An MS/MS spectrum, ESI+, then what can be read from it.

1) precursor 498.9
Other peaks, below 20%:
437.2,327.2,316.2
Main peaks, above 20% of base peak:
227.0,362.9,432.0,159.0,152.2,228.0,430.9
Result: Reads as inorganic or metal-containing ion. Confidence 0.65. RT 7.0 min.

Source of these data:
Organism: Homo sapiens
Mass spectrometer: maXis
Preparation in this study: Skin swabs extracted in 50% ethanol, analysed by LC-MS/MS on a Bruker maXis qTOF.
Material: facial skin swab
Time: day 5
Study: 3D molecular analysis of skin surface Time Course -man-Face. MS/MS Data
